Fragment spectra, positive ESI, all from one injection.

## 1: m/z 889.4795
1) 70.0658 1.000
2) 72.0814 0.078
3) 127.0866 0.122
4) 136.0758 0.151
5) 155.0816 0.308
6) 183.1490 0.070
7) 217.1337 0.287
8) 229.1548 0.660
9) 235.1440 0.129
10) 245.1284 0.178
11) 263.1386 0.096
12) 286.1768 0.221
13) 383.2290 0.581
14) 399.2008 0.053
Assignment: [M+H]+ of C46H64N8O10; a weak lead is CCC(C)C(NC(=O)C1CCCN1C(=O)CNC(=O)C1CCCN1C(=O)C(Cc1ccccc1)NC(=O)C1CCCN1C(=O)C(Cc1ccc(O)cc1)NC(=O)C(N)C(C)C)C(=O)O or something close to it. Class: Carboxylic acids and derivatives. Retention time: 164 s.
Fragment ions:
- 70.0658 = C4H8N+
- 72.0814 = C4H10N+
- 127.0866 = C6H11N2O+
- 136.0758 = C8H10NO+
- 155.0816 = C7H11N2O2+
- 183.1490 = C10H19N2O+
- 217.1337 = C13H17N2O+
- 229.1548 = C11H21N2O3+
- 235.1440 = C13H19N2O2+
- 245.1284 = C14H17N2O2+
- 263.1386 = C14H19N2O3+
- 286.1768 = C13H24N3O4+
Candidates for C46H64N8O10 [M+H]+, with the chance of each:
- CCC(C)C(NC(=O)C1CCCN1C(=O)CNC(=O)C1CCCN1C(=O)C(Cc1ccccc1)NC(=O)C1CCCN1C(=O)C(Cc1ccc(O)cc1)NC(=O)C(N)C(C)C)C(=O)O (23%)
- CCC(C)C(NC(=O)C1CCCN1C(=O)CNC(=O)C1CCCN1C(=O)C(Cc1ccccc1)NC(=O)C1CCCN1C(=O)C(NC(=O)C(N)Cc1ccc(O)cc1)C(C)C)C(=O)O (in silico) (3%)
- something else (74%)

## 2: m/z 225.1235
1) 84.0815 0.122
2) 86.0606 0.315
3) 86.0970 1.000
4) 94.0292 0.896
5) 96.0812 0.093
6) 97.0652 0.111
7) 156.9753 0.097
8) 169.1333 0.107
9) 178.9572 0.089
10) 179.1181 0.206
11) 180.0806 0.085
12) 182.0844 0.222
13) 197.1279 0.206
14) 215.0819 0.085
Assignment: C11H17N2O3+; most likely C11H16N2O3 as [M+H]+. No structure assigned. Retention time: 156 s.
Fragment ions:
- 84.0815 = C5H10N+ loss of C6H7NO3
- 86.0606 = C4H8NO+ loss of C7H9NO2
- 86.0970 = C5H12N+ loss of C6H5NO3
- 94.0292 = C5H4NO+ loss of C6H13NO2
- 96.0812 = C6H10N+ loss of C5H7NO3
- 97.0652 = C6H9O+ loss of C5H8N2O2
- 169.1333 = C9H17N2O+ loss of C2O2
- 179.1181 = C10H15N2O+ loss of CH2O2
- 197.1279 = C10H17N2O2+ loss of CO
Candidates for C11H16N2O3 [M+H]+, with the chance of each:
- 3-methyl-2-(1H-pyrrole-2-carbonylamino)pentanoic acid, CCC(C)C(NC(=O)c1ccc[nH]1)C(=O)O (18%)
- something else (82%)

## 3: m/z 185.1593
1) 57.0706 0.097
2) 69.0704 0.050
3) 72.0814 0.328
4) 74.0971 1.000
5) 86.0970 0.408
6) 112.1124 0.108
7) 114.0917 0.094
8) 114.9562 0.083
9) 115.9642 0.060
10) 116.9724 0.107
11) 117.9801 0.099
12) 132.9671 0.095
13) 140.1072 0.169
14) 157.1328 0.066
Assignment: Formula: undetermined. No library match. Retention time: 153 s.

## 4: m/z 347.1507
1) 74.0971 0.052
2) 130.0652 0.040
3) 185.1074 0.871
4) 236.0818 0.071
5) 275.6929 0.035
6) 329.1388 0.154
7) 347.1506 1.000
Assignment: Tentative composition C20H19N4O2+. Retention time: 161 s.
Fragment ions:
- 130.0652 = C9H8N+
- 185.1074 = C12H13N2+ loss of C8H6N2O2
- 236.0818 = C14H10N3O+ loss of C6H9NO
- 347.1506 = C20H19N4O2+ (precursor)

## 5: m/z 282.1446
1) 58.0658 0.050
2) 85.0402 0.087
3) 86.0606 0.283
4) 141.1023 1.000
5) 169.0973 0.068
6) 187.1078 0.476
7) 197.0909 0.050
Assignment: C13H20N3O4+; most likely C13H19N3O4 as [M+H]+. No structure assigned. Retention time: 147 s.
Fragment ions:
- 58.0658 = C3H8N+
- 85.0402 = C3H5N2O+ loss of C10H15NO3
- 86.0606 = C4H8NO+ loss of C9H12N2O3
- 141.1023 = C7H13N2O+ loss of C6H7NO3
- 169.0973 = C8H13N2O2+ loss of C5H7NO2
- 187.1078 = C8H15N2O3+ loss of C5H5NO
Candidates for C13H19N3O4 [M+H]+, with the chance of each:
- CC(C)CC1NC(=O)N(CC(=O)N2CCCC2=O)C1=O (in silico) (16%)
- something else (84%)

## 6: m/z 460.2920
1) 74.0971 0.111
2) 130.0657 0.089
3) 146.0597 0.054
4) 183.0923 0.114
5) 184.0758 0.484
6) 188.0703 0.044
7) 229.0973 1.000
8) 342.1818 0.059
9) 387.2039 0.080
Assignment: Low-mass fragments fit 130.0657 C9H8N+. Formula: undetermined. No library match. Retention time: 157 s.

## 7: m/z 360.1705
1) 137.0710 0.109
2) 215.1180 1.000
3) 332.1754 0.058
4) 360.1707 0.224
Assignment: C22H22N3O2+; most likely C22H21N3O2 as [M+H]+. No structure assigned. Retention time: 162 s.
Fragment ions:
- 137.0710 = C7H9N2O+
- 215.1180 = C13H15N2O+ loss of C9H7NO
- 332.1754 = C21H22N3O+ loss of CO
- 360.1707 = C22H22N3O2+ (precursor)

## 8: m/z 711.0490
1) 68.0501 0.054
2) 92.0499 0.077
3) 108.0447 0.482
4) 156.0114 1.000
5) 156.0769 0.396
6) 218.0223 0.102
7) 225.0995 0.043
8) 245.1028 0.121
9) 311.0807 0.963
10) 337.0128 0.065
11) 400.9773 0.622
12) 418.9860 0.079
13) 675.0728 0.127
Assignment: Mass differences fit HCl to 675.0728. Low-mass fragments fit 156.0769 C6H10N3O2+, 108.0447 C6H6NO+, 92.0499 C6H6N+. Formula: undetermined. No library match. Retention time: 164 s.

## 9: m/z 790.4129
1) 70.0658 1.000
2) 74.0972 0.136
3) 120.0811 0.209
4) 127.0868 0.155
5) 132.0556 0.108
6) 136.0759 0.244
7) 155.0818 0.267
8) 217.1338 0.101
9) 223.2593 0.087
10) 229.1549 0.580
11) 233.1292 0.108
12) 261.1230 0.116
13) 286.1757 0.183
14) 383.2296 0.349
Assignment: [M+H]+ of C41H55N7O9; a weak lead is CCC(C)C(NC(=O)C1CCCN1C(=O)CNC(=O)C1CCCN1C(=O)C(Cc1ccccc1)NC(=O)C1CCCN1C(=O)C(N)Cc1ccc(O)cc1)C(=O)O or something close to it. Retention time: 153 s.
Fragment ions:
- 70.0658 = C4H8N+
- 74.0972 = C4H12N+
- 120.0811 = C8H10N+
- 127.0868 = C6H11N2O+
- 132.0556 = C7H6N3+
- 136.0759 = C8H10NO+
- 155.0818 = C7H11N2O2+
- 217.1338 = C13H17N2O+
- 229.1549 = C11H21N2O3+
- 233.1292 = C13H17N2O2+
- 261.1230 = C14H17N2O3+
- 383.2296 = C18H31N4O5+
Candidates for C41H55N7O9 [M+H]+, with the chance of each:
- CCC(C)C(NC(=O)C1CCCN1C(=O)CNC(=O)C1CCCN1C(=O)C(Cc1ccccc1)NC(=O)C1CCCN1C(=O)C(N)Cc1ccc(O)cc1)C(=O)O (69%)
- CC(C)CC(NC(=O)C1CCCN1C(=O)CNC(=O)C1CCCN1C(=O)C(Cc1ccccc1)NC(=O)C1CCCN1C(=O)C(N)Cc1ccc(O)cc1)C(=O)O (in silico) (3%)
- something else (28%)

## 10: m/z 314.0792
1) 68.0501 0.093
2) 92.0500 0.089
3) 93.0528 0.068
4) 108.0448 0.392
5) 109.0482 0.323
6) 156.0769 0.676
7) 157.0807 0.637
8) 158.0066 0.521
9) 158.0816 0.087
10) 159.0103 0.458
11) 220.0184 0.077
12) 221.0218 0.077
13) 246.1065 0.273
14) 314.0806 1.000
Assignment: Low-mass fragments fit 156.0769 C6H10N3O2+, 108.0448 C6H6NO+, 92.0500 C6H6N+. Formula: undetermined. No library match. Retention time: 163 s.

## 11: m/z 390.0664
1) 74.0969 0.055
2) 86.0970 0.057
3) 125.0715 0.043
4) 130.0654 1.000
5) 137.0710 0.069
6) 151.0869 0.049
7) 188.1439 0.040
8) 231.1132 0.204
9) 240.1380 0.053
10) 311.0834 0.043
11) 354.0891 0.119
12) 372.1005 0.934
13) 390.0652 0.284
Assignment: Mass differences fit HCl to 354.0891. Low-mass fragments fit 137.0710 C7H9N2O+, 130.0654 C9H8N+, 86.0970 C5H12N+, 74.0969 C4H12N+. Often a marker: 130.0654 (indole methylene); isomers are possible. Formula: undetermined. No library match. Retention time: 151 s.

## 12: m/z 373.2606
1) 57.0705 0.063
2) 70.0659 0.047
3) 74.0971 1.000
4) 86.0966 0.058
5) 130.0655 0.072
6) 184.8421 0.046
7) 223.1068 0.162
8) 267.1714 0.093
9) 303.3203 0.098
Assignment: Low-mass fragments fit 130.0655 C9H8N+, 86.0966 C5H12N+. Formula: undetermined. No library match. Retention time: 147 s.

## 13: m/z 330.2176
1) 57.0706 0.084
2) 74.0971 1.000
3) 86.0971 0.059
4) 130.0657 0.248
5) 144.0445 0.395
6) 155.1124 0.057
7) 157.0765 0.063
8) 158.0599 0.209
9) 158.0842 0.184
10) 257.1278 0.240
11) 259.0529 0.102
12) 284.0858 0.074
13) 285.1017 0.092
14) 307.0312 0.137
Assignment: Low-mass fragments fit 158.0599 C10H8NO+, 157.0765 C10H9N2+, 130.0657 C9H8N+. Often a marker: 130.0657 (indole methylene); isomers are possible. Formula: undetermined. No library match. Retention time: 148 s.

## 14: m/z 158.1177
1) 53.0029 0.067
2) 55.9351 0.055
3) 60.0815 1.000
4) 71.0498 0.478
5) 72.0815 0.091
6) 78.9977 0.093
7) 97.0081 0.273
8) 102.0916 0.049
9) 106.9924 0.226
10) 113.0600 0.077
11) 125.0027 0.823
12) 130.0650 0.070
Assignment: Tentative composition C8H16NO2+. Retention time: 158 s.
Fragment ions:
- 53.0029 = C3HO+ loss of C5H15NO
- 60.0815 = C3H10N+ loss of C5H6O2
- 71.0498 = C4H7O+ loss of C4H9NO
- 72.0815 = C4H10N+ loss of C4H6O2
- 102.0916 = C5H12NO+ loss of C3H4O
- 113.0600 = C6H9O2+ loss of C2H7N

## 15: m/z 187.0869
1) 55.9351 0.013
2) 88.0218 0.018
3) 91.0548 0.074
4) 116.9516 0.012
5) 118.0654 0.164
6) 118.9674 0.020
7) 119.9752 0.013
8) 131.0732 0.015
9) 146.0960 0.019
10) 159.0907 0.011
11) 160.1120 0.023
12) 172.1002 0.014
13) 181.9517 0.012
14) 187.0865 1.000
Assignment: Tentative composition C11H11N2O+. Retention time: 150 s.
Fragment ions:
- 91.0548 = C7H7+ loss of C4H4N2O
- 118.0654 = C8H8N+ loss of C3H3NO
- 187.0865 = C11H11N2O+ (precursor)
Candidates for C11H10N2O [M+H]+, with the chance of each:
- 4-benzylidene-2-methyl-1H-imidazol-5-one, CC1=NC(=Cc2ccccc2)C(=O)N1 (19%)
- something else (81%)

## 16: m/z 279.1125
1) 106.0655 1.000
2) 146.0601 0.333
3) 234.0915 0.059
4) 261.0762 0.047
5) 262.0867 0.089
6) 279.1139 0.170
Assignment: C17H15N2O2+; most likely C17H14N2O2 as [M+H]+. No structure assigned. Retention time: 155 s.
Fragment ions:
- 106.0655 = C7H8N+ loss of C10H7NO2
- 146.0601 = C9H8NO+ loss of C8H7NO
- 234.0915 = C16H12NO+ loss of CH3NO
- 262.0867 = C17H12NO2+ loss of NH3
- 279.1139 = C17H15N2O2+ (precursor)

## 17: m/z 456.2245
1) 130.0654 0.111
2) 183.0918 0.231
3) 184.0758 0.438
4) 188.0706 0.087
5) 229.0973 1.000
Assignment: Low-mass fragments fit 130.0654 C9H8N+. Formula: undetermined. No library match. Retention time: 168 s.

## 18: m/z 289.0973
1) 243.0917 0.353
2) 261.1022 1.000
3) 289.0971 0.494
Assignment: [M+H]+ of C18H12N2O2; best candidate, uncertain: 1-phenyl-9H-pyrido[3,4-b]indole-3-carboxylic acid, O=C(O)c1cc2c([nH]c3ccccc32)c(-c2ccccc2)n1. Retention time: 168 s.
Fragment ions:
- 243.0917 = C17H11N2+ loss of CH2O2
- 261.1022 = C17H13N2O+ loss of CO
- 289.0971 = C18H13N2O2+ (precursor)
Candidates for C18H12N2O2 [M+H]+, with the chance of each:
- 1-phenyl-9H-pyrido[3,4-b]indole-3-carboxylic acid, O=C(O)c1cc2c([nH]c3ccccc32)c(-c2ccccc2)n1 (51%)
- something else (49%)

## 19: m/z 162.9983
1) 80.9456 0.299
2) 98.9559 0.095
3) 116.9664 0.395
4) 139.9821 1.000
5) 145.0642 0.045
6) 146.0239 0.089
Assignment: Likely inorganic or metal-containing ion. Retention time: 157 s.

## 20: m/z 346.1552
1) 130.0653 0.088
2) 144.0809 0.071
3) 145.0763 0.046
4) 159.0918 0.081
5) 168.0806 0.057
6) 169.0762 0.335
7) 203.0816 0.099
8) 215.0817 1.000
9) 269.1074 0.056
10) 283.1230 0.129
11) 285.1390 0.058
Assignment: [M+H]+ of C21H19N3O2; best candidate, uncertain: O=C(O)C1Cc2c([nH]c3ccccc23)C(Cc2c[nH]c3ccccc23)N1. Class: Harmala alkaloids. Retention time: 167 s.
Fragment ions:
- 130.0653 = C9H8N+
- 144.0809 = C10H10N+
- 145.0763 = C9H9N2+
- 159.0918 = C10H11N2+ loss of C11H9NO2
- 168.0806 = C12H10N+ loss of C9H10N2O2
- 169.0762 = C11H9N2+ loss of C10H11NO2
- 203.0816 = C11H11N2O2+ loss of C10H9N
- 215.0817 = C12H11N2O2+ loss of C9H9N
- 269.1074 = C19H13N2+ loss of C2H7NO2
- 283.1230 = C20H15N2+ loss of CH5NO2
- 285.1390 = C20H17N2+ loss of CH3NO2
Candidates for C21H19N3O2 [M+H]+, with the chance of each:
- O=C(O)C1Cc2c([nH]c3ccccc23)C(Cc2c[nH]c3ccccc23)N1 (64%)
- O=C(O)C1Cc2c([nH]c3ccccc23)C(Cc2cc3ccccc3[nH]2)N1 (4%)
- something else (32%)

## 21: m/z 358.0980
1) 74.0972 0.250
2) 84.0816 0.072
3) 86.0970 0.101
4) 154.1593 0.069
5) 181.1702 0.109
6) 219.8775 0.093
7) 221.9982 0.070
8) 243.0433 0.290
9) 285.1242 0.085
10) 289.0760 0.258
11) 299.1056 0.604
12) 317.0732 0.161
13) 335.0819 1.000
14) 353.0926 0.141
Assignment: Low-mass fragments fit 154.1593 C10H20N+, 86.0970 C5H12N+. Formula: undetermined. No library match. Retention time: 146 s.

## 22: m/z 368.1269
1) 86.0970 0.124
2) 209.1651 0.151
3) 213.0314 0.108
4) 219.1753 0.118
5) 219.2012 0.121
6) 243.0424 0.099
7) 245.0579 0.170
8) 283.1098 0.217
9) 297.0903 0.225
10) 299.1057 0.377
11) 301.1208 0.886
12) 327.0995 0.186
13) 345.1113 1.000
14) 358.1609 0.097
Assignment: Likely iron adduct ion: FeC15H26N3O4+. Retention time: 146 s.

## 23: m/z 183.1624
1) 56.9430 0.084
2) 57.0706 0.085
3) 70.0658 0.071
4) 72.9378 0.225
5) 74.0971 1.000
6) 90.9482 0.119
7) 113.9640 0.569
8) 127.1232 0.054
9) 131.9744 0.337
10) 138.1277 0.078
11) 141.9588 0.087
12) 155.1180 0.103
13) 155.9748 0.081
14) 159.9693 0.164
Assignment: Low-mass fragments fit 138.1277 C9H16N+, 127.1232 C7H15N2+. Formula: undetermined. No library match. Retention time: 159 s.

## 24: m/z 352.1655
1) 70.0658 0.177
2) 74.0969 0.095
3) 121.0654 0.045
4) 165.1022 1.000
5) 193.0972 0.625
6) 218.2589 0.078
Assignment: Tentative composition C20H22N3O3+. This ion alone may not settle the call. Retention time: 162 s.
Fragment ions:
- 70.0658 = C4H8N+
- 74.0969 = C4H12N+
- 121.0654 = C8H9O+
- 165.1022 = C9H13N2O+ loss of C11H9NO2
- 193.0972 = C10H13N2O2+ loss of C10H9NO

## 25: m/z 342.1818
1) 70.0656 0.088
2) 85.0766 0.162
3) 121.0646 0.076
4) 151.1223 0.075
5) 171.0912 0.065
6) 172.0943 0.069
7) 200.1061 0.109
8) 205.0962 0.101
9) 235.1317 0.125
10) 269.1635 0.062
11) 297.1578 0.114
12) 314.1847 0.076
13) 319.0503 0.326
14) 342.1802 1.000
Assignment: Composition C19H24N3O3+; not identified further. This scan alone may not settle the call. Retention time: 149 s.

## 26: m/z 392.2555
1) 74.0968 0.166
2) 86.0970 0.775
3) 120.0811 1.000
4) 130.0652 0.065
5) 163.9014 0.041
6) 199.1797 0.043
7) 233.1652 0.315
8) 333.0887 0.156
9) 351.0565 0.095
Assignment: [M+H]+ of C21H33N3O4; a weak lead is Phe-Leu-Leu, CC(C)CC(NC(=O)C(CC(C)C)NC(=O)C(N)Cc1ccccc1)C(=O)O or something close to it. Class: Polypeptides. Retention time: 149 s.
Fragment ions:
- 74.0968 = C4H12N+
- 86.0970 = C5H12N+
- 120.0811 = C8H10N+
- 130.0652 = C9H8N+
- 233.1652 = C14H21N2O+ loss of C7H13NO3

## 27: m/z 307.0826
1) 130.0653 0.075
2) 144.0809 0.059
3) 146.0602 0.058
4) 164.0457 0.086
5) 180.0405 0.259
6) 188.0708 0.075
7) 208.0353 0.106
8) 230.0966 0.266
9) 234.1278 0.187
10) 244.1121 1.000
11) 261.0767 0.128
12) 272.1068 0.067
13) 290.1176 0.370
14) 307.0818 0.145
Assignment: Mass differences fit CH2O2 to 261.0767. Low-mass fragments fit 144.0809 C10H10N+, 130.0653 C9H8N+. Formula: undetermined. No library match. Retention time: 151 s.

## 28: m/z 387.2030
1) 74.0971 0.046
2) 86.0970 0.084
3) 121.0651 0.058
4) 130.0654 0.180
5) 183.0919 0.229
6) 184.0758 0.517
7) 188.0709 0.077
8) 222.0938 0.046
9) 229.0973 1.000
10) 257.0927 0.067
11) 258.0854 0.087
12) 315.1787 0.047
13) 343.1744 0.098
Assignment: Low-mass fragments fit 130.0654 C9H8N+, 121.0651 C8H9O+, 86.0970 C5H12N+. Often a marker: 130.0654 (indole methylene); isomers are possible. Formula candidates: C20H27N4O4+ (68% of fragment height). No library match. Retention time: 154 s.

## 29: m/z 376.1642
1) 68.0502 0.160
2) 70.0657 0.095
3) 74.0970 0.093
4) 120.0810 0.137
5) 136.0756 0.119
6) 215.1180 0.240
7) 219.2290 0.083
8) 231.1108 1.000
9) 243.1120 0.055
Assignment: Tentative composition C20H23N3NaO3+. This ion alone may not settle the call. Retention time: 167 s.
Fragment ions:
- 68.0502 = C4H6N+
- 70.0657 = C4H8N+
- 74.0970 = C4H12N+
- 120.0810 = C8H10N+
- 136.0756 = C8H10NO+
- 215.1180 = C13H15N2O+ loss of C7H8NNaO2
- 231.1108 = C11H16N2NaO2+ loss of C9H7NO

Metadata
Organism or sample type: Bacillus subtilis
Run details: treatment: sulfadimethoxine
Dataset: ChemProp2-Xenobiotic Metabolism
